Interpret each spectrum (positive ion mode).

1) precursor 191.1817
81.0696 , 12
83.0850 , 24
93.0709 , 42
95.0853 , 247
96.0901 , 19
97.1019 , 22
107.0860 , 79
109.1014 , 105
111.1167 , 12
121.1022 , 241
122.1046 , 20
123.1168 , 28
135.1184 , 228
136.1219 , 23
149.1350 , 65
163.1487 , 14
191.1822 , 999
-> Precursor loses C3H6 to 149.1350, C4H8 to 135.1184. By mass alone: 163.1487 C12H19+, 135.1184 C10H15+, 121.1022 C9H13+, 107.0860 C8H11+, 97.1019 C7H13+, 93.0709 C7H9+. Retention 18.6 min.

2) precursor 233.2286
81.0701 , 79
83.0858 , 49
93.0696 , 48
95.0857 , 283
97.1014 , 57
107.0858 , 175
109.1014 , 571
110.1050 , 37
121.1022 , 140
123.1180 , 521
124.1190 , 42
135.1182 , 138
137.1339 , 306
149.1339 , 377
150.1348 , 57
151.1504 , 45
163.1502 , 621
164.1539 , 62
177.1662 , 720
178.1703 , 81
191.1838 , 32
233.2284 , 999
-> Ion formula C17H29+; adduct and structure open. Estimated probability 1.00. Retention 18.7 min.
Peaks:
233.2284: precursor
149.1339: C11H17+
137.1339: C10H17+
135.1182: C10H15+
123.1180: C9H15+
121.1022: C9H13+
109.1014: C8H13+
107.0858: C8H11+
97.1014: C7H13+
95.0857: C7H11+
93.0696: C7H9+
83.0858: C6H11+
81.0701: C6H9+

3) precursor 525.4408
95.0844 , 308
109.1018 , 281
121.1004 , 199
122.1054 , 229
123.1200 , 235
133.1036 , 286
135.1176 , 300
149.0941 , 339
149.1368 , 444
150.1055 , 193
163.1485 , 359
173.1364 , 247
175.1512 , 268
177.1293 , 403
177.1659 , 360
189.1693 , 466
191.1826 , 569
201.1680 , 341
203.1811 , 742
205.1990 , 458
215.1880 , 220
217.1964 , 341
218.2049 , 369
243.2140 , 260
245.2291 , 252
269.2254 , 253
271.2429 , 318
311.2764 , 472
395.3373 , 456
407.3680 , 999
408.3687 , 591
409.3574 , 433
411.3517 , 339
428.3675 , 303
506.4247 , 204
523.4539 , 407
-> Tentative composition C34H57N2O2+. Estimated probability 0.57. Retention 18.8 min.
Peaks:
409.3574: C28H45N2+
407.3680: C30H47+
395.3373: C27H43N2+
311.2764: C23H35+
271.2429: C20H31+
269.2254: C20H29+
217.1964: C16H25+
203.1811: C15H23+
163.1485: C12H19+
149.0941: C10H13O+
135.1176: C10H15+
121.1004: C9H13+
109.1018: C8H13+
95.0844: C7H11+
Candidates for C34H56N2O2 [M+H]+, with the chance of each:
C=C(C)C1CCC2(C(=O)N3CCNCC3)CCC3(C)C(CCC4C5(C)CCC(O)C(C)(C)C5CCC43C)C12 0.10
none of these 0.90

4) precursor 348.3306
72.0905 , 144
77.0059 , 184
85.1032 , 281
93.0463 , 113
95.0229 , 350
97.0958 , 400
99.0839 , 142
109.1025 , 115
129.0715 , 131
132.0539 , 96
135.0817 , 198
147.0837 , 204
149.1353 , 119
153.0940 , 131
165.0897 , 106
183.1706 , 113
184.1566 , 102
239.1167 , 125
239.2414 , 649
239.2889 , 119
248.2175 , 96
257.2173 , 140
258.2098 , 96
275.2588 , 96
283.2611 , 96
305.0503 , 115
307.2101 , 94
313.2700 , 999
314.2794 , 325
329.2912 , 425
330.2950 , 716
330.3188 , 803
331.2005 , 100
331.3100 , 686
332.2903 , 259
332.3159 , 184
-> Precursor loses H2O to 330.3188. By mass alone: 109.1025 C8H13+. Retention 18.7 min.

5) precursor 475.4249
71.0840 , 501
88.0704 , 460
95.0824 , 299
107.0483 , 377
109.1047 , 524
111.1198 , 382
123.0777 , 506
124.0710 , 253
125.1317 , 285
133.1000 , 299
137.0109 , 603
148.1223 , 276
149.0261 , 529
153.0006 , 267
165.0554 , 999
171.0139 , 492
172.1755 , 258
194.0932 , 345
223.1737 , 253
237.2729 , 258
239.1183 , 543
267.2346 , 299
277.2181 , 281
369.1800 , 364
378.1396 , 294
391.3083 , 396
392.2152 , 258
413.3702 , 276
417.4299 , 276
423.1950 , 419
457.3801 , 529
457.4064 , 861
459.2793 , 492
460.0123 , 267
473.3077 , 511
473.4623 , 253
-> By mass alone: 125.1317 C9H17+, 71.0840 C5H11+. Retention 18.8 min.

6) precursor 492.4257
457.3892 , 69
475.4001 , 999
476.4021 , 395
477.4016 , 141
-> Precursor loses NH3 to 475.4001. Formula candidates: C27H58NO6+ (78% of fragment height). Assuming C27H58NO6+: main product ions: 475.4001 C27H55O6+, 457.3892 C27H53O5+. Retention 18.7 min.

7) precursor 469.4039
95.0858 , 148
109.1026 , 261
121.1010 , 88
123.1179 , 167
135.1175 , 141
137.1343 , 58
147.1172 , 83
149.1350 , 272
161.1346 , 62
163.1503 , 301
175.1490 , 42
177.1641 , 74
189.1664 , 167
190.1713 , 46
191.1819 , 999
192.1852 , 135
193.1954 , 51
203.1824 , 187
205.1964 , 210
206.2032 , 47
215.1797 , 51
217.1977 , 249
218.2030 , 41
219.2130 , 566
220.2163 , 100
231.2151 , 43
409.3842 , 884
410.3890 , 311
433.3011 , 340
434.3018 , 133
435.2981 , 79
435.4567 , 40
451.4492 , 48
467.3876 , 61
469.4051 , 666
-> Ion formula C32H53O2+; adduct and structure open. A better scan would help confirm this. Much of the strong signal is not assigned to this ion. Retention 18.7 min.

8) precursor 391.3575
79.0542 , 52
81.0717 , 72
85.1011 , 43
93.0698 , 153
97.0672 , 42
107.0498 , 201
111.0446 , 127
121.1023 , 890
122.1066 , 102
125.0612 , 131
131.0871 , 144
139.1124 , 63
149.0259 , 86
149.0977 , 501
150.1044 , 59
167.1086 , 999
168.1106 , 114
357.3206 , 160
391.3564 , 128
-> By mass alone: 125.0612 C7H9O2+, 121.1023 C9H13+. Retention 18.8 min.

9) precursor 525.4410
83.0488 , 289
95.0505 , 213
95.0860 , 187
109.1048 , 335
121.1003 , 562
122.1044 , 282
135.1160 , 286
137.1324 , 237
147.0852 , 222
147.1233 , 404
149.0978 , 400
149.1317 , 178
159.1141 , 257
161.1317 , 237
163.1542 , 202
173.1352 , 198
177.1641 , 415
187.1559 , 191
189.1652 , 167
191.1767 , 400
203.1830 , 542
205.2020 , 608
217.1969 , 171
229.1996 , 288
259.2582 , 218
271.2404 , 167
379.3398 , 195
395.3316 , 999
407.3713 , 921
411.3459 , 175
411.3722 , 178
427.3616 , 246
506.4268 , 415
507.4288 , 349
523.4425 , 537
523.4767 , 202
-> Tentative composition C34H57N2O2+. Estimated probability 0.57. Retention 18.8 min.
Peaks:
507.4288: C34H55N2O+
411.3722: C28H47N2+
407.3713: C30H47+
395.3316: C28H43O+
217.1969: C16H25+
191.1767: C9H23N2O2+
189.1652: C14H21+
177.1641: C13H21+
161.1317: C12H17+
159.1141: C7H15N2O2+
149.1317: C11H17+
137.1324: C10H17+
135.1160: C10H15+
121.1003: C9H13+
95.0860: C7H11+
95.0505: C6H7O+
83.0488: C5H7O+

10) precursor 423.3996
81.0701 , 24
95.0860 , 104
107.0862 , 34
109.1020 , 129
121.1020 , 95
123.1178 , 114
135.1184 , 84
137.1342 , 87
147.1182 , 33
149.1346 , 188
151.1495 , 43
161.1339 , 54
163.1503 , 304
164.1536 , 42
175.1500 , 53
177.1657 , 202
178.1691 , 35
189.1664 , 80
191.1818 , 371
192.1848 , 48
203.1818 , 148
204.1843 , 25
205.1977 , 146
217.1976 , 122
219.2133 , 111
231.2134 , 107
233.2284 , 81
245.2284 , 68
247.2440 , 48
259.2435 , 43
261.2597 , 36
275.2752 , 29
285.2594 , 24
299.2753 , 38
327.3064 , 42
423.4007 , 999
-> Tentative composition C31H51+. A better scan would help confirm this. Much of the strong signal is not assigned to this ion. Retention 18.6 min.

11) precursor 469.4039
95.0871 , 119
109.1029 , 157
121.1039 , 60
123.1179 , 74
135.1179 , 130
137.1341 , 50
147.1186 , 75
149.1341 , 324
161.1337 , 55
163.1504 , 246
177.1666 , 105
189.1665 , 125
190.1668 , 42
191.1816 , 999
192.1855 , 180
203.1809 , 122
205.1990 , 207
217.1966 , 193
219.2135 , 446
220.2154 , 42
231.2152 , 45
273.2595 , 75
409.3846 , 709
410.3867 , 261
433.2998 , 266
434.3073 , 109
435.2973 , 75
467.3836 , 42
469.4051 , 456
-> Ion formula C32H53O2+; adduct and structure open. A better scan would help confirm this. Much of the strong signal is not assigned to this ion. Retention 18.7 min.

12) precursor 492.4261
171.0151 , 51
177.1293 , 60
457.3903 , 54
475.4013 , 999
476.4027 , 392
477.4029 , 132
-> Precursor loses NH3 to 475.4013. Formula candidates: C27H58NO6+ (75% of fragment height). Assuming C27H58NO6+: main product ions: 475.4013 C27H55O6+, 457.3903 C27H53O5+. Retention 18.7 min.

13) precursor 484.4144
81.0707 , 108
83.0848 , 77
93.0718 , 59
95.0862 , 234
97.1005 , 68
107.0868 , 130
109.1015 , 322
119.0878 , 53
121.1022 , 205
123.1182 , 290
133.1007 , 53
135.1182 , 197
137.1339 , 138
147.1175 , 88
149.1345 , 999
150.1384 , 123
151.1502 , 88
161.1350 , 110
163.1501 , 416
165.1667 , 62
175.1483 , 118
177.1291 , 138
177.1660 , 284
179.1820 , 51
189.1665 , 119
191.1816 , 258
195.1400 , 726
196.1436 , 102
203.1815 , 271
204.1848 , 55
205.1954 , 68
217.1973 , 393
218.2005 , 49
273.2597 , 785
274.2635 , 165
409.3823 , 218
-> Tentative composition C32H54NO2+. Much of the strong signal is not assigned to this ion. Retention 18.8 min.

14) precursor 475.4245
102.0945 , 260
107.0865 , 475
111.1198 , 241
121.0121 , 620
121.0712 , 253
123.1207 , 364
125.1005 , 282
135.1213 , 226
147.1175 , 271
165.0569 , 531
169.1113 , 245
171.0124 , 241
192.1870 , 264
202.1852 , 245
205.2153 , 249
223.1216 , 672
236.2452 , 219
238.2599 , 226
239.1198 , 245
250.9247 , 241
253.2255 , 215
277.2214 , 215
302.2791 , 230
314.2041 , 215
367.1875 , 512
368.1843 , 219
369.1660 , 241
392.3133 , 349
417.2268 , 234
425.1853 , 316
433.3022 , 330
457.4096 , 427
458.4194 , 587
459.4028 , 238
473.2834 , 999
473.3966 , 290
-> Precursor loses H2O to 457.4096. By mass alone: 107.0865 C8H11+. Retention 18.7 min.

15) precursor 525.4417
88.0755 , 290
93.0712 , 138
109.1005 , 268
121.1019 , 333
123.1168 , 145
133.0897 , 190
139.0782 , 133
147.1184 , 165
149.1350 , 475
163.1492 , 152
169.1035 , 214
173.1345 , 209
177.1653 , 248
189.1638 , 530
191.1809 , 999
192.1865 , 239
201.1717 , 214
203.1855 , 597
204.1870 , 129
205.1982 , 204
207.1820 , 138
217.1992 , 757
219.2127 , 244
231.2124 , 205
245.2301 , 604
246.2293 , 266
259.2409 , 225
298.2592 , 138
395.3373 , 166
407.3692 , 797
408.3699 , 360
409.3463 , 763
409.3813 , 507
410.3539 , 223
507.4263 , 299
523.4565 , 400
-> Precursor loses H2O to 507.4263. By mass alone: 163.1492 C12H19+, 121.1019 C9H13+, 93.0712 C7H9+, 88.0755 C4H10NO+. Retention 18.7 min.

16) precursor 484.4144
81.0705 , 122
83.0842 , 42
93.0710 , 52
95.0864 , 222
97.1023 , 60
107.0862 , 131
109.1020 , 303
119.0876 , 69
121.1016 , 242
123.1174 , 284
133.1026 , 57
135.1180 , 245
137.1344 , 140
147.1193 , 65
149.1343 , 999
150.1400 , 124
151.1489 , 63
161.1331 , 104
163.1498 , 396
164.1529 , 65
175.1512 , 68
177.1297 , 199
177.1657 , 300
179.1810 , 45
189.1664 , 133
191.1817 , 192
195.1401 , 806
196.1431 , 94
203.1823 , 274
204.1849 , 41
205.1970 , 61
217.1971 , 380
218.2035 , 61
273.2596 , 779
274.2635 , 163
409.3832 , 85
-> Tentative composition C32H54NO2+. Much of the strong signal is not assigned to this ion. Retention 18.8 min.

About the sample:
Acquired on: Maxis II q-TOF
Preparation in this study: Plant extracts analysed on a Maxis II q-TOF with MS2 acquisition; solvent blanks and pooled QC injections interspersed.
Run type: pooled QC
Data set: Various plant parts
MassIVE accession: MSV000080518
